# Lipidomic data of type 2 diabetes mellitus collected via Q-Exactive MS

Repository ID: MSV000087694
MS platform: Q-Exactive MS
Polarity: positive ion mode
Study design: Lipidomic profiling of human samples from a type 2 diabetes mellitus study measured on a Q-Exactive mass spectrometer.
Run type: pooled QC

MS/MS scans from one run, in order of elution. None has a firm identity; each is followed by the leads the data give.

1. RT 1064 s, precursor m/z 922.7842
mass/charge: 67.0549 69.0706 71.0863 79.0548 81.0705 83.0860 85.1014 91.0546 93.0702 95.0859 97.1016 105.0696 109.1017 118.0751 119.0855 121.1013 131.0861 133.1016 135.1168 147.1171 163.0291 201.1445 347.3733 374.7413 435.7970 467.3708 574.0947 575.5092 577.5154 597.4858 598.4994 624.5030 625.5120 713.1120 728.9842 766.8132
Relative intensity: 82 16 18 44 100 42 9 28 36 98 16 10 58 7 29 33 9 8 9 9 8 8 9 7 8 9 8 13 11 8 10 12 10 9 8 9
ion: [C5H7+] [C5H9+] [C5H11+] [C6H7+] [C6H9+] [C6H11+] [C6H13+] [C7H7+] [C7H9+] [C7H11+] [C7H13+] [C8H9+] [C8H13+] - [C9H11+] [C9H13+] [C10H11+] [C10H13+] [C10H15+] [C11H15+] - - - - - - - [C40H65NO+•] - - - - - - - -
Tentative composition C59H104NO6+.

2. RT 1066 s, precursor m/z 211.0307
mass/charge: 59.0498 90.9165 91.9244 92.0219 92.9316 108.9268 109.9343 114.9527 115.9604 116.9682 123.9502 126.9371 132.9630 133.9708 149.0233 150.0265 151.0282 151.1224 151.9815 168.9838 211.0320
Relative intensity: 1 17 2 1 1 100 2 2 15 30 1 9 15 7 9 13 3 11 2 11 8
Likely inorganic or metal-containing ion. (p = 0.80)

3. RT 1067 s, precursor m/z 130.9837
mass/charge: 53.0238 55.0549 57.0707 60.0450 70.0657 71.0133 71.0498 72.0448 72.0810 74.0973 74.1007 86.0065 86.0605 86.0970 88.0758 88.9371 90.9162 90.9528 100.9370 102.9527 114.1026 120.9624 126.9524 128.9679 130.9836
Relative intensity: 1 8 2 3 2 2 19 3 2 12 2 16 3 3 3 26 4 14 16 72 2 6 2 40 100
Precursor loses C2H4 to 102.9527, C3H6 to 88.9371.

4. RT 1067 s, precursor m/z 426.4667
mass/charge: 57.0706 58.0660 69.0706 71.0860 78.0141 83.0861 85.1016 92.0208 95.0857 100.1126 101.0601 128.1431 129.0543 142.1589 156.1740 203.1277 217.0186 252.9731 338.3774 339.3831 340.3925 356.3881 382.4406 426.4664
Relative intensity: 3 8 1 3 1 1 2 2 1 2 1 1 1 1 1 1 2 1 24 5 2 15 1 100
The ion is C28H60NO+.

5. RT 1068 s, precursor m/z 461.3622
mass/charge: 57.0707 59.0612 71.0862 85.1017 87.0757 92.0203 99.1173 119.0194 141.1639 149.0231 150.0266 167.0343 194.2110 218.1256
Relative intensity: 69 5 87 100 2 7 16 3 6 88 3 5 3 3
ion: [C4H9+] - [C5H11+] [C6H13+] - - [C7H15+] - [C10H21+] [C8H5O3+] - [C8H7O4+] - -
[M+H]+ of C29H48O4; a weak lead is CC(C)CCCCCCCCOC(=O)c1ccccc1C(=O)OCCCCCCCC(C)C or something close to it. Class: Benzene and substituted derivatives. (p = 0.51).
Candidates for C29H48O4 [M+H]+, with the chance of each: CC(C)CCCCCCCCOC(=O)c1ccccc1C(=O)OCCCCCCCC(C)C 0.16; 1-O-decyl 2-O-undecyl benzene-1,2-dicarboxylate, CCCCCCCCCCCOC(=O)c1ccccc1C(=O)OCCCCCCCCCC 0.08; CC(C)CCCCCCCCCCOC(=O)c1ccccc1C(=O)OCCCCCC(C)C 0.05; 1-O-decyl 2-O-(9-methyldecyl) benzene-1,2-dicarboxylate, CCCCCCCCCCOC(=O)c1ccccc1C(=O)OCCCCCCCCC(C)C 0.04; 2-O-(8-methylnonyl) 1-O-undecyl benzene-1,2-dicarboxylate, CCCCCCCCCCCOC(=O)c1ccccc1C(=O)OCCCCCCCC(C)C 0.03; other 0.64

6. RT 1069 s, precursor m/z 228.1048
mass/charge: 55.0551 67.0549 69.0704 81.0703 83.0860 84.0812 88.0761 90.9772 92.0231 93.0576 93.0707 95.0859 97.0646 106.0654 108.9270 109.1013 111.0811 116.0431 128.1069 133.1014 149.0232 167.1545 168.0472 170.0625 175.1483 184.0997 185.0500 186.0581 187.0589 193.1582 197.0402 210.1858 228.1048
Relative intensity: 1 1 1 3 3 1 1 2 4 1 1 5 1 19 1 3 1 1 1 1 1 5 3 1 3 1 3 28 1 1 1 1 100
ion: - - - [C6H9+] [C6H11+] - - - - - - [C7H11+] - [C7H8N+] - [C8H13+] - - - - - - - - - - - [C8H12NO2S+] - - - - [C11H18NO2S+ precursor]
Tentative composition C11H18NO2S+. The call may need more than this one scan. (p = 0.73)

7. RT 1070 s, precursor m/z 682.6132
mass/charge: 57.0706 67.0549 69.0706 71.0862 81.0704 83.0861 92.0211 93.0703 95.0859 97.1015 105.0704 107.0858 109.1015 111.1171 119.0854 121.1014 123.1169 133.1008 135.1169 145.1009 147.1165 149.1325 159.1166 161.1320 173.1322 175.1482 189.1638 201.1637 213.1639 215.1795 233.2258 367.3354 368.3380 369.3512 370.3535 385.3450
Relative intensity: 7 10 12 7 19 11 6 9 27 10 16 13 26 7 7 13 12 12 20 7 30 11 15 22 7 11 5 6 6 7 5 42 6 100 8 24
ion: [C4H9+] [C5H7+] [C5H9+] [C5H11+] [C6H9+] [C6H11+] - [C7H9+] [C7H11+] [C7H13+] [C8H9+] [C8H11+] [C8H13+] [C8H15+] [C9H11+] [C9H13+] [C9H15+] [C10H13+] [C10H15+] [C11H13+] [C11H15+] [C11H17+] [C12H15+] [C12H17+] [C13H17+] [C13H19+] [C14H21+] [C15H21+] [C16H21+] [C16H23+] - - - - - -
C45H80NO3+; most likely C45H76O3 as [M+NH4]+. No structure assigned. (p = 0.74)

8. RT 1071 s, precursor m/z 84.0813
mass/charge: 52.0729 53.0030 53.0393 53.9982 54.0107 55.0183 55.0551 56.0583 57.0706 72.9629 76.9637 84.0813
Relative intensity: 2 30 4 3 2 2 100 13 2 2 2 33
ion: - - - - - - [C4H7+] - - - - [C5H10N+ precursor]
Tentative composition C5H10N+. (p = 0.85)

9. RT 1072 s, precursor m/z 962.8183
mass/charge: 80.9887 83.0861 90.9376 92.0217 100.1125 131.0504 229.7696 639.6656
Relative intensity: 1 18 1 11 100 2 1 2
ion: - [C6H11+] - - - - - -
Tentative composition C62H108NO6+. (p = 0.58)

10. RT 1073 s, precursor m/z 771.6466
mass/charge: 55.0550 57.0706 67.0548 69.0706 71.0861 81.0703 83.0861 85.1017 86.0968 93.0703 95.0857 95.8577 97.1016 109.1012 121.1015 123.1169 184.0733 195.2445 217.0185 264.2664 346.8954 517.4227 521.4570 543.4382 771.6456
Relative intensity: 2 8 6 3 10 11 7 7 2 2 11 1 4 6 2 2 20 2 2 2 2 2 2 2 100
By mass alone: 123.1169 C9H15+, 121.1015 C9H13+, 109.1012 C8H13+, 97.1016 C7H13+, 95.0857 C7H11+, 93.0703 C7H9+, 86.0968 C5H12N+, 85.1017 C6H13+, 83.0861 C6H11+, 81.0703 C6H9+, 71.0861 C5H11+, 67.0548 C5H7+.

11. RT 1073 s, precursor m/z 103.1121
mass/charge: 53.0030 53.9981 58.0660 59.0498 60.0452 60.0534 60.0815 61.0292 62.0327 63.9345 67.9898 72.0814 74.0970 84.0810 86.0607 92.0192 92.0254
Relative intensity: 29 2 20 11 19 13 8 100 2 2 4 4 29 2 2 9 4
By mass alone: 74.0970 C4H12N+, 60.0815 C3H10N+, 59.0498 C3H7O+.

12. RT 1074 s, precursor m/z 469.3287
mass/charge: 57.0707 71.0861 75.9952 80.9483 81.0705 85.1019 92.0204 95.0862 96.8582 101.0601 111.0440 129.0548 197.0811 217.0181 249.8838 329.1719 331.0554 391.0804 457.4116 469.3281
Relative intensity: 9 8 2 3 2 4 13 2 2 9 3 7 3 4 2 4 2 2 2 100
By mass alone: 129.0548 C6H9O3+, 111.0440 C6H7O2+, 101.0601 C5H9O2+, 95.0862 C7H11+, 85.1019 C6H13+, 81.0705 C6H9+, 71.0861 C5H11+.

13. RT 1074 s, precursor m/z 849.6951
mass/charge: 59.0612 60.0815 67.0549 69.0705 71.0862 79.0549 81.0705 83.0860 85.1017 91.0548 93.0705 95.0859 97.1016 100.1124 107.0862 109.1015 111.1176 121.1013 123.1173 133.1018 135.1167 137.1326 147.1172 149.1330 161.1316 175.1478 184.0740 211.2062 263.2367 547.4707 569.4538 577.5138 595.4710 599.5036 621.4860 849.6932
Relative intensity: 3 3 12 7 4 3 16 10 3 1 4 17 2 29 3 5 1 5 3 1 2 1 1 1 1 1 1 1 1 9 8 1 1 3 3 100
ion: - - [C5H7+] [C5H9+] [C5H11+] [C6H7+] [C6H9+] [C6H11+] [C6H13+] [C7H7+] [C7H9+] [C7H11+] [C7H13+] - [C8H11+] [C8H13+] - [C9H13+] [C9H15+] [C10H13+] [C10H15+] [C10H17+] [C11H15+] [C11H17+] - - - - - [C33H64NaO4+] - - - - [C39H66NaO4+] [C53H94NaO6+ precursor]
The ion is C53H94NaO6+. (p = 0.99)

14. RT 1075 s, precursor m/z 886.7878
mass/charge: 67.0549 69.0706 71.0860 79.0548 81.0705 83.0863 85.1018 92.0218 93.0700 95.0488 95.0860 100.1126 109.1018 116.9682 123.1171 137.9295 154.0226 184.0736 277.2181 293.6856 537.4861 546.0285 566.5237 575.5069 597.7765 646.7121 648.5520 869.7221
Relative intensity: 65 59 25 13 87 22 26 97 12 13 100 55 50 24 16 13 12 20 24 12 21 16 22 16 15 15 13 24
ion: [C5H7+] [C5H9+] [C5H11+] [C6H7+] [C6H9+] [C6H11+] [C6H13+] - [C7H9+] [C6H7O+] [C7H11+] - [C8H13+] - [C9H15+] - - [C9H12O4+•] - - - - - [C37H67O4+] - - - -
Tentative composition C56H104NO6+. This scan alone may not settle the call. (p = 0.85)

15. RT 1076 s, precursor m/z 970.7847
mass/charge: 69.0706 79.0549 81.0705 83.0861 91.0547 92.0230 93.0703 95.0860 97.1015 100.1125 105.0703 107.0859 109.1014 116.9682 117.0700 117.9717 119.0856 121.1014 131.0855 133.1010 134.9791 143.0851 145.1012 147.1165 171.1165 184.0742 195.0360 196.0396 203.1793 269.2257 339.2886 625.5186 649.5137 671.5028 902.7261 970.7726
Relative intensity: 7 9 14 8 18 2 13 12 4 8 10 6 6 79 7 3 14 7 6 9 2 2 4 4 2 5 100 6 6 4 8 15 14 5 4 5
The ion is C63H104NO6+. Some main peaks are unassigned, so the spectrum may be mixed.

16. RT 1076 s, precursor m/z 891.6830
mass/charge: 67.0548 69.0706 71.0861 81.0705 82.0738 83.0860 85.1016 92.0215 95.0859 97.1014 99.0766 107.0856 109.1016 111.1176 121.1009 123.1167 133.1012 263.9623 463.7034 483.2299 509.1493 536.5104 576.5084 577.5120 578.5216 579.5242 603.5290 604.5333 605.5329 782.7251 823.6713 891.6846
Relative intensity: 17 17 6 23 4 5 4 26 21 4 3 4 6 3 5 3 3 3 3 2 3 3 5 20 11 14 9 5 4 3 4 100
ion: [C5H7+] [C5H9+] [C5H11+] [C6H9+] - [C6H11+] [C6H13+] - [C7H11+] [C7H13+] - [C8H11+] [C8H13+] [C8H15+] [C9H13+] [C9H15+] [C10H13+] - - - - - - [C39H70K+] [C39H71K+•] - [C41H72K+] - [C42H69O2+] - - [C55H96KO6+ precursor]
The ion is C55H96KO6+. Class: Glycerolipids. Another ion of the same compound would help confirm this. (p = 0.96)
